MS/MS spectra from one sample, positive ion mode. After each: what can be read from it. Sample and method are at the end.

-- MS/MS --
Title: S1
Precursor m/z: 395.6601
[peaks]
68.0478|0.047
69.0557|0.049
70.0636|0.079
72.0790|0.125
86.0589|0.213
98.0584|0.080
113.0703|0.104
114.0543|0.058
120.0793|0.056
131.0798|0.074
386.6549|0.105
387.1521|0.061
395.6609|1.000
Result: By mass alone: 114.0543 C5H8NO2+, 113.0703 C5H9N2O+, 86.0589 C4H8NO+. RT = 4.4 min

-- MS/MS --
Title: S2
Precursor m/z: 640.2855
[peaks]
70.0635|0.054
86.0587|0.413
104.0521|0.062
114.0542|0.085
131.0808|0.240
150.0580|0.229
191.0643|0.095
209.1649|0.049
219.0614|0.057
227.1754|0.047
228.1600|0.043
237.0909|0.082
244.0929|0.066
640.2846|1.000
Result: By mass alone: 131.0808 C5H11N2O2+, 114.0542 C5H8NO2+. RT = 5.4 min

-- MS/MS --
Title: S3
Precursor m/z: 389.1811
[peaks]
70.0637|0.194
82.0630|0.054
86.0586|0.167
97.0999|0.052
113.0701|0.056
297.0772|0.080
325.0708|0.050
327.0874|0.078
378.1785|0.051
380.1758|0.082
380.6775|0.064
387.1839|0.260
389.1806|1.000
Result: By mass alone: 113.0701 C5H9N2O+, 97.0999 C7H13+. RT = 3.7 min

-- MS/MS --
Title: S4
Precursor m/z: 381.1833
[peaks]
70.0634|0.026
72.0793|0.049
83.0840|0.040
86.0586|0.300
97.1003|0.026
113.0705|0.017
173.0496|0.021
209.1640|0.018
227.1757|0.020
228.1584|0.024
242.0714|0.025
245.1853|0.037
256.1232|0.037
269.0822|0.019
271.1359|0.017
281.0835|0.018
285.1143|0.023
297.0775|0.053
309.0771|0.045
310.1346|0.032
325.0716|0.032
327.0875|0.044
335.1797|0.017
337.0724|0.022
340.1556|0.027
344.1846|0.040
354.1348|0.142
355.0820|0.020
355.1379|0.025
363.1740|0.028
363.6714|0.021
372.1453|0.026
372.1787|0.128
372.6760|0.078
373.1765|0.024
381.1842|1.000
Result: By mass alone: 113.0705 C5H9N2O+, 97.1003 C7H13+. RT = 3.9 min

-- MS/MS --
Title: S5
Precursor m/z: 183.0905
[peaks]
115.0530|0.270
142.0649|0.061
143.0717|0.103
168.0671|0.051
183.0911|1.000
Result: [M+H]+ of C12H10N2; best candidate, uncertain: Harman, Cc1nccc2c1[nH]c1ccccc12. Estimated probability 0.52. RT = 4.2 min.
Structure candidates for C12H10N2 [M+H]+, most likely first: Harman, Cc1nccc2c1[nH]c1ccccc12 (52%); 2-methyl-1H-perimidine, CC1=Nc2cccc3cccc(c23)N1 (24%); 2-methyl-1H-benzo[f]benzimidazole, Cc1nc2cc3ccccc3cc2[nH]1 (8%); 2-methyl-3H-benzo[e]benzimidazole, Cc1nc2c(ccc3ccccc32)[nH]1 (6%); something else (10%)

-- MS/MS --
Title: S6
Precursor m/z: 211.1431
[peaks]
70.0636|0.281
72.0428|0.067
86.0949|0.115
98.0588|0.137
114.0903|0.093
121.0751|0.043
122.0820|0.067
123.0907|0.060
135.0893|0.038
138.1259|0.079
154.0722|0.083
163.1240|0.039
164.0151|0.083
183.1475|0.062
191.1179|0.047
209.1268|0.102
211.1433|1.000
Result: Composition C11H19N2O2+; not identified further. Estimated probability 0.99. RT = 3.9 min

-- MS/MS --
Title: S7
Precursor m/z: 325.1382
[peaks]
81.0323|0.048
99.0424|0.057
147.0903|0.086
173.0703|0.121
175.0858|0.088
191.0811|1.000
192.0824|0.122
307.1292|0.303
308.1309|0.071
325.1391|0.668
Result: [M+H]+ of C15H20N2O6, probably Quinoxalinedione + 2Methyl +, Cc1cc2[nH]c(=O)c(=O)n(CC(O)C(O)C(O)CO)c2cc1C. Estimated probability 0.78. RT = 3.8 min.
Structure candidates for C15H20N2O6 [M+H]+, most likely first: Quinoxalinedione + 2Methyl +, Cc1cc2[nH]c(=O)c(=O)n(CC(O)C(O)C(O)CO)c2cc1C (78%); Cc1cc2[nH]c(=O)c(=O)[nH]c2c(CC(O)C(O)C(O)CO)c1C (5%); something else (17%)

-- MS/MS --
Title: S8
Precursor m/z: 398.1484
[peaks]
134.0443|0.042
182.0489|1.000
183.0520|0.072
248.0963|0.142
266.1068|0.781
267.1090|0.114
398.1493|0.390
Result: [M+H]+ of C16H23N5O5S; best candidate, uncertain: 2-Methylthioribosyl-trans-zeatin, CSc1nc(NCC=C(C)CO)c2ncn(C3OC(CO)C(O)C3O)c2n1. Estimated probability 0.70. RT = 5.5 min.
Structure candidates for C16H23N5O5S [M+H]+, most likely first: 2-Methylthioribosyl-trans-zeatin, CSc1nc(NCC=C(C)CO)c2ncn(C3OC(CO)C(O)C3O)c2n1 (70%); something else (30%)

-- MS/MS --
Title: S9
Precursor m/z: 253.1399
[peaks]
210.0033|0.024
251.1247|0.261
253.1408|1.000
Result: Likely formula C12H22O4 ([M+Na]+, ion C12H22NaO4+). RT = 5.6 min

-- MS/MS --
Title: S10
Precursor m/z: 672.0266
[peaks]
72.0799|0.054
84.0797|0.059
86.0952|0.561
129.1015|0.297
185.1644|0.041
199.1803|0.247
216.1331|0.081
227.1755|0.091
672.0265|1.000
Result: By mass alone: 129.1015 C6H13N2O+, 86.0952 C5H12N+, 84.0797 C5H10N+, 72.0799 C4H10N+. Commonly read as 86.0952 (leucine or isoleucine immonium), though other structures fit. RT = 5.5 min

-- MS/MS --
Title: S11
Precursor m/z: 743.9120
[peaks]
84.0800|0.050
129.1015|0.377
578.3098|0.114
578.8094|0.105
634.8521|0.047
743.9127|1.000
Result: By mass alone: 129.1015 C6H13N2O+, 84.0800 C5H10N+. RT = 5.3 min

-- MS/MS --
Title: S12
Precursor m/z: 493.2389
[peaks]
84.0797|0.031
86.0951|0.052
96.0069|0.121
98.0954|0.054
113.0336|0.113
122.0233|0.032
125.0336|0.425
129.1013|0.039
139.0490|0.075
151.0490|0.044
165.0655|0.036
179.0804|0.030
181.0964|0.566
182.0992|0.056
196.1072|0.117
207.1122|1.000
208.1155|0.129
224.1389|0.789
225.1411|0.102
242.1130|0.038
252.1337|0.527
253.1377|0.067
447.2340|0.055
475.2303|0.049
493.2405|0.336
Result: Ion formula probably C22H33N6O7+. Estimated probability 0.54. RT = 5.3 min

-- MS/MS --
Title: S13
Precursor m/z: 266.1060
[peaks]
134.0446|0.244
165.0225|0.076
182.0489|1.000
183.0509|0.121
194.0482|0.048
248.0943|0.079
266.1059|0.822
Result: [M+H]+ of C11H15N5OS, probably CSc1nc(NCC=C(C)CO)c2[nH]cnc2n1. Estimated probability 0.73. RT = 4.8 min.
Structure candidates for C11H15N5OS [M+H]+, most likely first: CSc1nc(NCC=C(C)CO)c2[nH]cnc2n1 (73%); something else (27%)

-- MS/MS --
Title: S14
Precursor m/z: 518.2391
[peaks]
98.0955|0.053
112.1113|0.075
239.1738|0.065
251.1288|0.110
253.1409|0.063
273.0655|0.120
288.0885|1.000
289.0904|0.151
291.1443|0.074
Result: By mass alone: 112.1113 C7H14N+, 98.0955 C6H12N+. RT = 5.8 min

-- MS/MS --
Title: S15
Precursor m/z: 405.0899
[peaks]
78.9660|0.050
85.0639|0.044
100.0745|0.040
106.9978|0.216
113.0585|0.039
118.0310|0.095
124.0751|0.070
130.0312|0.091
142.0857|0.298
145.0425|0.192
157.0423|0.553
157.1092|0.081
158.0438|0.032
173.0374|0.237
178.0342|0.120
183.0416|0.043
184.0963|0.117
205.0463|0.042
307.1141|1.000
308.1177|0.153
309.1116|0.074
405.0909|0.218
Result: Composition C12H26N2O7PS2+; not identified further. Estimated probability 0.99. RT = 3.5 min

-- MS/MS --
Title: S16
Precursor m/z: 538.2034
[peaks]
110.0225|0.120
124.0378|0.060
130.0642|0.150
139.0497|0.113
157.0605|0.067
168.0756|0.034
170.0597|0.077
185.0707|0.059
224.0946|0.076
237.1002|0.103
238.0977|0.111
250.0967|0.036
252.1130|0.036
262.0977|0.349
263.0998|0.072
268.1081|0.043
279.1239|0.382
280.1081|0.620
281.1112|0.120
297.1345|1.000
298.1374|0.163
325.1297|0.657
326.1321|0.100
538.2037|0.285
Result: By mass alone: 139.0497 C6H7N2O2+, 130.0642 C9H8N+, 110.0225 C5H4NO2+. Commonly read as 130.0642 (indole methylene), though other structures fit. RT = 4.9 min

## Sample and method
Source: Burkholderia cenocepacia
Mass spectrometer: impact II
Preparation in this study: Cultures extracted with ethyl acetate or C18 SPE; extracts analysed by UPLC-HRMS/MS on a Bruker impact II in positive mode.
Sample: strain: J2315; method: positive mode, impact II; medium: synthetic CF sputum medium (SCFM2)
Dataset: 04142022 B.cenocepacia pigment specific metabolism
